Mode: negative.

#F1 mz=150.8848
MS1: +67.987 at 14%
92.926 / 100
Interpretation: Reads as inorganic or metal-containing ion. Estimated probability 0.80. Retention time: 1.2 min. Energy setting: 30.

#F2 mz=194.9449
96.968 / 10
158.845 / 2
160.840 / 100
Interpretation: Reads as inorganic or metal-containing ion. Estimated probability 0.80. Retention time: 1.2 min. Energy setting: 30.

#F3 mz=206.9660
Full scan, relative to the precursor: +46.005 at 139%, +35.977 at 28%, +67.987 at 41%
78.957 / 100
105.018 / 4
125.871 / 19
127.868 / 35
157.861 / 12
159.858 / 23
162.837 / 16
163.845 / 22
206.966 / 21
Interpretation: Reads as inorganic or metal-containing ion. Estimated probability 0.80. Retention time: 1.2 min. Energy setting: 30.

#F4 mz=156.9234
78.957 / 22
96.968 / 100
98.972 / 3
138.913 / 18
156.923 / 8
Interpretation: Reads as inorganic or metal-containing ion. Estimated probability 0.80. Retention time: 1.2 min. Energy setting: 30.

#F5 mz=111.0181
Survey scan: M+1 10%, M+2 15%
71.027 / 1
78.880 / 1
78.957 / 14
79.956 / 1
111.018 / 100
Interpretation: Reads as inorganic or metal-containing ion. Estimated probability 0.65. Retention time: 1.2 min. Energy setting: 30.

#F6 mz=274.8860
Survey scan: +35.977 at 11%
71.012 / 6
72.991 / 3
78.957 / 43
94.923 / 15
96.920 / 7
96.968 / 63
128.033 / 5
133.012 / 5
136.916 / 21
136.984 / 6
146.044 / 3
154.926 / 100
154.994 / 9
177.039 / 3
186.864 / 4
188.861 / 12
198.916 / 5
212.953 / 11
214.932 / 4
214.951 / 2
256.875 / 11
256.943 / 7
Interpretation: Reads as inorganic or metal-containing ion. Estimated probability 0.80. Retention time: 1.2 min. Energy setting: 30.

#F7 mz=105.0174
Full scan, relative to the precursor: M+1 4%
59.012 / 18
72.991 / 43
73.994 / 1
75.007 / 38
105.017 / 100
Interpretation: Precursor loses CH2O to 75.007, CH4O to 72.991, CH2O2 to 59.012. Retention time: 1.2 min. Energy setting: 30.

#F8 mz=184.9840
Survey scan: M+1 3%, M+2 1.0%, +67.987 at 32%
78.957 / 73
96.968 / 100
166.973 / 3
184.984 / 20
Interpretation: Reads as inorganic or metal-containing ion. A better scan would help confirm this. Estimated probability 0.78. Retention time: 1.2 min. Energy setting: 30.

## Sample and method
Species: Homo sapiens
Treatment: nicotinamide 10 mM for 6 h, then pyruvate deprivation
Material: colorectal cancer cells
Strain: RKO
Genotype: wild type (negative control shRNA)
Method: negative mode, HSS T3 reversed phase
Time: 72 h pyruvate deprivation
Title: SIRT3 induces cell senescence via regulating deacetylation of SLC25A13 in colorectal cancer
